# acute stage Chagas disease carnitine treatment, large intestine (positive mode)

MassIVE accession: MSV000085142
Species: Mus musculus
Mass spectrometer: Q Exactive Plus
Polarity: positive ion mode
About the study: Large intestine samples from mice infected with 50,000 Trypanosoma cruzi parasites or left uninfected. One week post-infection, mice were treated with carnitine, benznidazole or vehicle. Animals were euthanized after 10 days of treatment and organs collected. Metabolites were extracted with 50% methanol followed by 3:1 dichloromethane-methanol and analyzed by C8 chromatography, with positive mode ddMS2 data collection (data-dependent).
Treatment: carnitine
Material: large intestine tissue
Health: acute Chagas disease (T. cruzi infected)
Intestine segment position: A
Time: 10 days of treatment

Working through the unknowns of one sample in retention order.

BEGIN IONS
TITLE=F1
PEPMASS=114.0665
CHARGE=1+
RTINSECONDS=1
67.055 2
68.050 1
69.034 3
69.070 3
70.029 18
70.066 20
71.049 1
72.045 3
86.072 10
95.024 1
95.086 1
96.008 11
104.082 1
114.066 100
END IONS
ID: Ion C4H8N3O+, likely [M+H]+ of C4H7N3O; structure open.

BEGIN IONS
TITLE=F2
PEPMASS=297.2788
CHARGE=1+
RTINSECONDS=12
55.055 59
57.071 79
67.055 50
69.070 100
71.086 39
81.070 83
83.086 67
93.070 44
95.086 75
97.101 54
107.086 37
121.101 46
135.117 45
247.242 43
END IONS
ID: A weak lead: FA 18:1 methyl ester, C19H36O2, [M+H]+.
Peak formulas, by exact mass: 55.055 C4H7+; 57.071 C4H9+; 67.055 C5H7+; 69.070 C5H9+; 71.086 C5H11+; 81.070 C6H9+; 83.086 C6H11+; 93.070 C7H9+; 95.086 C7H11+; 97.101 C7H13+; 107.086 C8H11+; 121.101 C9H13+; 135.117 C10H15+; 247.242 C18H31+ loss of CH6O2

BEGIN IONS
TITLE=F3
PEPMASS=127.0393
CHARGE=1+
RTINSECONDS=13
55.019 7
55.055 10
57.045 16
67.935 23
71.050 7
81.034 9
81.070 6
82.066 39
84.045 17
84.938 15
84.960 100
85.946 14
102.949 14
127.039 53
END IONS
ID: Composition C6H7O3+; not identified further. This scan alone may not settle the call. Some main peaks are unassigned, so the spectrum may be mixed.

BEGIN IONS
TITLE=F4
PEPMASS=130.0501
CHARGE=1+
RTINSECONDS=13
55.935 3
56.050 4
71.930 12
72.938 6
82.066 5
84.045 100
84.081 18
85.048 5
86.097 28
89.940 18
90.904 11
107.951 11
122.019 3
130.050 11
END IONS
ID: [M+H]+ of C5H7NO3; probably Pyroglutamic acid, O=C1CCC(C(=O)O)N1 or a near isomer. Class: Carboxylic acids and derivatives.
Candidates for C5H7NO3 [M+H]+, with the chance of each: Pyroglutamic acid, O=C1CCC(C(=O)O)N1 (39%); 4-hydroxy-2,3-dihydro-1H-pyrrole-2-carboxylic acid, O=C(O)C1CC(O)=CN1 (3%); none of these (58%)
Peak formulas, by exact mass: 56.050 C3H6N+ loss of C2H2O3; 84.045 C4H6NO+ loss of CH2O2; 130.050 C5H8NO3+ precursor

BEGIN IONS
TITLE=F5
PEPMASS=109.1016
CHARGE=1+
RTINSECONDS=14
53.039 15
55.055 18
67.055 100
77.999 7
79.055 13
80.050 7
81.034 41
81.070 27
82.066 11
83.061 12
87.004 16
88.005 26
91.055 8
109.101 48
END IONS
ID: Composition C8H13+; not identified further. This scan alone may not settle the call.
Peak formulas, by exact mass: 53.039 C4H5+ loss of C4H8; 55.055 C4H7+ loss of C4H6; 67.055 C5H7+ loss of C3H6; 79.055 C6H7+ loss of C2H6; 81.070 C6H9+ loss of C2H4; 109.101 C8H13+ precursor

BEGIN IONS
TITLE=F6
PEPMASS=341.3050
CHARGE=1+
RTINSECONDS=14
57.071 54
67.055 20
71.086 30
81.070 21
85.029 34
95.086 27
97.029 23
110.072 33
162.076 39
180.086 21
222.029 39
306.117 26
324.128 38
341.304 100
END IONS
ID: By mass alone: 110.072 C5H8N3+, 97.029 C5H5O2+, 95.086 C7H11+, 85.029 C4H5O2+, 81.070 C6H9+, 71.086 C5H11+, 67.055 C5H7+, 57.071 C4H9+. Possible markers: 110.072 (histidine immonium). No confident formula. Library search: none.

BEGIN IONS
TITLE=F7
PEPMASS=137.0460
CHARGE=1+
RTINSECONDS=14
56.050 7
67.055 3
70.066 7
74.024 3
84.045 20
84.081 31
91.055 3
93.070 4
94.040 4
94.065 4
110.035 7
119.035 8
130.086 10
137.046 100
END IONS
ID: Composition C5H5N4O+; not identified further.

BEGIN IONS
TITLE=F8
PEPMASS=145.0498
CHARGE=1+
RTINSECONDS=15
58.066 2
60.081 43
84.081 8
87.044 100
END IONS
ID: Composition C6H9O4+; not identified further. This scan alone may not settle the call.
Peak formulas, by exact mass: 87.044 C4H7O2+ loss of C2H2O2

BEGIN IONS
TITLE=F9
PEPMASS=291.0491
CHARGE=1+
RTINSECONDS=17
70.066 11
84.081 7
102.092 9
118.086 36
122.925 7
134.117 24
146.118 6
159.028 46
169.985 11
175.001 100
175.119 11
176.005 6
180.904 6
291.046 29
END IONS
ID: By mass alone: 84.081 C5H10N+, 70.066 C4H8N+. Ranked ion formulas (unconfirmed): C8H12N4O6P+ 0.12. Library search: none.

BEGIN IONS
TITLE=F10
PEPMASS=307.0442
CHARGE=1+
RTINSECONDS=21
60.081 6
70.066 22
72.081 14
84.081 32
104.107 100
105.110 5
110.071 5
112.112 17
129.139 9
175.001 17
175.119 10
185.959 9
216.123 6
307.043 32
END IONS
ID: Neutral losses: C5H8O4 to 175.001. By mass alone: 110.071 C5H8N3+, 104.107 C5H14NO+, 84.081 C5H10N+, 72.081 C4H10N+, 70.066 C4H8N+, 60.081 C3H10N+. Possible markers: 104.107 (choline), 84.081 (lysine or pipecolate immonium), 70.066 (proline immonium). No confident formula. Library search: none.

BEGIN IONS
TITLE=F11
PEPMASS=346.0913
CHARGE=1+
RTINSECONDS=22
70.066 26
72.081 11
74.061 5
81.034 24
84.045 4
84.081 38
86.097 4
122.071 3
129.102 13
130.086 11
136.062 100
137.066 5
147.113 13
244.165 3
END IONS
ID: Ion C11H17N5O6P+, likely [M+H]+ of C11H16N5O6P; structure open. This scan alone may not settle the call.
Candidates for C11H16N5O6P [M+H]+, with the chance of each: COP(=O)(O)OCC1OC(n2cnc3c(N)ncnc32)CC1O (12%); COC1CC(n2cnc3c(N)ncnc32)OC1COP(=O)(O)O (12%); none of these (76%)
Peak formulas, by exact mass: 70.066 C4H8N+; 72.081 C4H10N+; 74.061 C3H8NO+; 81.034 C5H5O+; 84.045 C4H6NO+; 84.081 C5H10N+; 129.102 C6H13N2O+; 130.086 C6H12NO2+

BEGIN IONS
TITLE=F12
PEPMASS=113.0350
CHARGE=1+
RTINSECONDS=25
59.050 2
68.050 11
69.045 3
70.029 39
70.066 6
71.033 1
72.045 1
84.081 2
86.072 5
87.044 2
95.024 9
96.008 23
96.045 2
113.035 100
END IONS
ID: Tentatively Uracil, O=c1cc[nH]c(=O)[nH]1 or a related isomer (C4H4N2O2, [M+H]+).
Candidates for C4H4N2O2 [M+H]+, with the chance of each: Uracil, O=c1cc[nH]c(=O)[nH]1 (38%); none of these (62%)
Peak formulas, by exact mass: 69.045 C3H5N2+ loss of CO2; 70.029 C3H4NO+ loss of HNCO; 95.024 C4H3N2O+ loss of H2O; 96.008 C4H2NO2+ loss of NH3; 113.035 C4H5N2O2+ precursor

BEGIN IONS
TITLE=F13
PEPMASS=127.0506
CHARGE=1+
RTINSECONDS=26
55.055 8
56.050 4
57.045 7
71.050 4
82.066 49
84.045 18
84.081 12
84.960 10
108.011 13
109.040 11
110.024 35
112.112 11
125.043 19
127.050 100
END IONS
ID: Composition C5H7N2O2+; not identified further. This scan alone may not settle the call.

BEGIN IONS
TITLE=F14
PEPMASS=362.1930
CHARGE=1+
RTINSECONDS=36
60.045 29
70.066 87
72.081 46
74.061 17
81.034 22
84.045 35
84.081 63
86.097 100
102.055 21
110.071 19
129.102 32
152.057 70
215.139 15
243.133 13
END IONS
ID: Ion C15H28N3O7+, likely [M+H]+ of C15H27N3O7; structure open.
Peak formulas, by exact mass: 60.045 C2H6NO+; 70.066 C4H8N+; 72.081 C4H10N+; 74.061 C3H8NO+; 81.034 C5H5O+; 84.045 C4H6NO+; 84.081 C5H10N+; 86.097 C5H12N+; 102.055 C4H8NO2+; 110.071 C5H8N3+; 129.102 C6H13N2O+; 152.057 C4H10NO5+; 215.139 C10H19N2O3+; 243.133 C11H19N2O4+

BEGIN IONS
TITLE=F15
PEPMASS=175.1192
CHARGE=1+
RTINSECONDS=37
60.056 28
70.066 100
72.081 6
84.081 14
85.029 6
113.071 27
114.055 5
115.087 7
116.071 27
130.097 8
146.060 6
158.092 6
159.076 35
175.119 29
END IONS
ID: [M+H]+ of C6H14N4O2, probably Arginine, NC(N)=NCCCC(N)C(=O)O. Class: Carboxylic acids and derivatives.
Candidates for C6H14N4O2 [M+H]+, with the chance of each: Arginine, NC(N)=NCCCC(N)C(=O)O (90%); none of these (10%)
Peak formulas, by exact mass: 70.066 C4H8N+; 72.081 C4H10N+; 84.081 C5H10N+ loss of CH5N3O2; 85.029 C4H5O2+ loss of C2H10N4; 113.071 C5H9N2O+ loss of CH6N2O; 114.055 C5H8NO2+ loss of CH7N3; 115.087 C5H11N2O+ loss of CH4N2O; 116.071 C5H10NO2+ from *CCCC(N)C(=O)O; 130.097 C5H12N3O+ loss of CH3NO; 158.092 C6H12N3O2+ loss of NH3; 175.119 C6H15N4O2+ precursor
